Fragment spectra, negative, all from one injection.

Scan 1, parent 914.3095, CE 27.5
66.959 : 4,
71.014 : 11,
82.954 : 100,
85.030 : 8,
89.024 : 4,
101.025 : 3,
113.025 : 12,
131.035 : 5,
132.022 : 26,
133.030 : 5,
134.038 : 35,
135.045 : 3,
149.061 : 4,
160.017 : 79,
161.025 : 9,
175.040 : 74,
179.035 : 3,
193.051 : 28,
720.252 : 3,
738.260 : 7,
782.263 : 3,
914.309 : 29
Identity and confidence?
Small ions: 113.025 C5H5O3-, 85.030 C4H5O2-, 71.014 C3H3O2-. No confident formula. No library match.

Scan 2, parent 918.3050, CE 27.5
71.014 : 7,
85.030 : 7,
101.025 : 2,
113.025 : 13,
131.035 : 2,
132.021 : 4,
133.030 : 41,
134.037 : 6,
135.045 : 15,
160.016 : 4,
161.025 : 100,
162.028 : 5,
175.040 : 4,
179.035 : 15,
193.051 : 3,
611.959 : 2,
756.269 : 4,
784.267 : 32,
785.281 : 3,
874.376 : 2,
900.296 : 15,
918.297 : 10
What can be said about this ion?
Mass differences fit H2O to 900.296. Small ions: 113.025 C5H5O3-, 85.030 C4H5O2-, 71.014 C3H3O2-. No confident formula. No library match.

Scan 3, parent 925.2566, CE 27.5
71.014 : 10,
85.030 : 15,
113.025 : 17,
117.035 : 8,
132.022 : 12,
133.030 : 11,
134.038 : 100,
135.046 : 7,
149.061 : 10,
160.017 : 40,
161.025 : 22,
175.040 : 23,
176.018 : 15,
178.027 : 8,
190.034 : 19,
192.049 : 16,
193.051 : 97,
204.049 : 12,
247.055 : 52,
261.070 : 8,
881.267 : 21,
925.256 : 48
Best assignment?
Mass differences fit CO2 to 881.267. Small ions: 113.025 C5H5O3-, 85.030 C4H5O2-, 71.014 C3H3O2-. Often a marker: 113.025 (hexuronic acid or hexose fragment); isomers are possible. No confident formula. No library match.

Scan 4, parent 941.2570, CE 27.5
71.014 : 3,
83.014 : 5 C4H3O2-,
85.030 : 100 C4H5O2-,
111.009 : 10 C5H3O3-,
121.030 : 4 C7H5O2-,
129.020 : 30 C5H5O4-,
134.038 : 10,
147.030 : 13 C5H7O5-,
153.056 : 3,
173.009 : 10 C6H5O6-,
191.020 : 27 C6H7O7-,
193.051 : 11 C10H9O4-,
197.045 : 9 C9H9O5-,
327.072 : 5 C14H15O9-,
367.067 : 8 C16H15O10-,
371.062 : 8 C15H15O11-,
375.130 : 22 C16H23O10-,
385.077 : 2,
389.073 : 3,
565.117 : 4
Best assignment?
Ion formula probably C41H49O25-.

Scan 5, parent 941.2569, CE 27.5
71.014 : 29 C3H3O2-,
72.993 : 5 C2HO3-,
85.030 : 4,
89.024 : 5 C3H5O3-,
101.024 : 2,
113.025 : 5 C5H5O3-,
115.004 : 60 C4H3O4-,
131.035 : 2,
132.022 : 3,
133.014 : 100 C4H5O5-,
133.030 : 36 C8H5O2-,
135.046 : 9 C8H7O2-,
161.025 : 88 C9H5O3-,
179.035 : 4,
739.247 : 4 C34H43O18-,
781.257 : 62 C36H45O19-,
807.240 : 5
Annotation?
Ion formula probably C41H49O25-.

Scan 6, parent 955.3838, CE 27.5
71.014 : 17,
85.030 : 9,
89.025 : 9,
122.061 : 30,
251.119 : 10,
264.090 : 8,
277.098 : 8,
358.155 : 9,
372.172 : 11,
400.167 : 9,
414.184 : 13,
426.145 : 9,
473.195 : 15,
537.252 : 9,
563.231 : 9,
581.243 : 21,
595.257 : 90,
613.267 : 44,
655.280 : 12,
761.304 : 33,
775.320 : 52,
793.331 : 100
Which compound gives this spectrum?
Mass differences fit C6H10O5 to 793.331, C6H12O6 to 775.320. Small ions: 122.061 C7H8NO-, 89.025 C3H5O3-, 85.030 C4H5O2-, 71.014 C3H3O2-. No confident formula. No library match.

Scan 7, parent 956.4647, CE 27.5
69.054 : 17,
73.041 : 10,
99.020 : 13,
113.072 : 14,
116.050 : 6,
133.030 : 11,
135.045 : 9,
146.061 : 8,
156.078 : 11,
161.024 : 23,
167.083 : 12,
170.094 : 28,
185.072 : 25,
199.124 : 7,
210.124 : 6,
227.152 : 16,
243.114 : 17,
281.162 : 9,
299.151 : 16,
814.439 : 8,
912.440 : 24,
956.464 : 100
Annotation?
Small ions: 170.094 C7H12N3O2-, 167.083 C8H11N2O2-, 156.078 C6H10N3O2-, 146.061 C9H8NO-, 116.050 C8H6N-, 113.072 C5H9N2O-, 99.020 C3H3N2O2-, 73.041 C2H5N2O-. No confident formula. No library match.

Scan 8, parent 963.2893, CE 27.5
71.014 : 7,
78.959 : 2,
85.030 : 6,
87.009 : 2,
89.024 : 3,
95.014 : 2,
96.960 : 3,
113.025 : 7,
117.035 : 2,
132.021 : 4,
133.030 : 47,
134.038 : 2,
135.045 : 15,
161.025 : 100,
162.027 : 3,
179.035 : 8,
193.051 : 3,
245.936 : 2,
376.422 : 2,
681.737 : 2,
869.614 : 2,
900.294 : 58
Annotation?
Small ions: 113.025 C5H5O3-, 85.030 C4H5O2-, 71.014 C3H3O2-. No confident formula. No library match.

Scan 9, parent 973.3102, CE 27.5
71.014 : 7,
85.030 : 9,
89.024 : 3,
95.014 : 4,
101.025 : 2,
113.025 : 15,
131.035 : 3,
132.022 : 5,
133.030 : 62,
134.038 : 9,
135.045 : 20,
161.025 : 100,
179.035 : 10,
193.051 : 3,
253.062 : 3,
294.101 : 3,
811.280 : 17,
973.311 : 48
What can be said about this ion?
Small ions: 113.025 C5H5O3-, 85.030 C4H5O2-, 71.014 C3H3O2-. Often a marker: 113.025 (hexuronic acid or hexose fragment); isomers are possible. No confident formula. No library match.

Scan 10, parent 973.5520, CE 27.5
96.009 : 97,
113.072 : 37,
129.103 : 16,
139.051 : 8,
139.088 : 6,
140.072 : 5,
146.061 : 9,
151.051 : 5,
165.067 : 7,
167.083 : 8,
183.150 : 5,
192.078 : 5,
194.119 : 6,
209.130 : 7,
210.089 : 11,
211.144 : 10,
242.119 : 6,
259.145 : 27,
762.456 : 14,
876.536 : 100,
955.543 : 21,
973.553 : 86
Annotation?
Mass differences fit H2O to 955.543. Small ions: 167.083 C8H11N2O2-, 140.072 C7H10NO2-, 139.088 C7H11N2O-, 139.051 C6H7N2O2-, 129.103 C6H13N2O-, 113.072 C5H9N2O-, 96.009 C4H2NO2-. No confident formula. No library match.

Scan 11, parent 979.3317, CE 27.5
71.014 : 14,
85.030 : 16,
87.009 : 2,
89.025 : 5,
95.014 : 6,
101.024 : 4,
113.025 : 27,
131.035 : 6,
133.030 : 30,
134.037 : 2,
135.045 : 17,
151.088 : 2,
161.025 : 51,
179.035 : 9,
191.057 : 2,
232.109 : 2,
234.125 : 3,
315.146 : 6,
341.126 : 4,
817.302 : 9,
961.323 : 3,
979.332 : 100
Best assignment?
Small ions: 131.035 C5H7O4-, 113.025 C5H5O3-, 101.024 C4H5O3-, 95.014 C5H3O2-, 89.025 C3H5O3-, 85.030 C4H5O2-, 71.014 C3H3O2-. Often a marker: 113.025 (hexuronic acid or hexose fragment); isomers are possible. No confident formula. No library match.

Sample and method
Study organism: Leonurus japonicus
MS platform: Q Exactive
Dataset: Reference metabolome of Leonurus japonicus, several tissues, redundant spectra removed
